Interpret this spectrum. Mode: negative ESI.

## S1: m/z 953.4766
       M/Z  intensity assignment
  953.4733      0.427 C48H73O19- (precursor)
  939.4949      0.085
  792.4268      0.031
  791.4227      0.445 C42H63O14-
  773.4094      0.039
  469.3294      0.056
  191.0561      0.108 C7H11O6-
  173.0092      0.156  C6H5O6-
  161.0236      0.033
  135.0446      0.032
  133.0298      0.027
  113.0245      0.071  C5H5O3-
  112.0117      0.029
  111.0089      1.000  C5H3O3-
  101.0245      0.036
   99.0088      0.221  C4H3O3-
   96.9603      0.041
   95.0137      0.032
   89.0244      0.031
   87.0087      0.063  C3H3O3-
   85.0295      0.230  C4H5O2-
   83.0138      0.025
   75.0087      0.105  C2H3O3-
   73.0295      0.053  C3H5O2-
   72.9931      0.033
   71.0138      0.178  C3H3O2-
   69.0346      0.024
   67.0188      0.035
-> Tentative composition C48H73O19-. CE 27.5.

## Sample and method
Source given for the study: Gardenia jasminoides
Mass spectrometer: Q Exactive
Title: Reference metabolome of Gardenia jasminoides, several tissues, redundant spectra removed
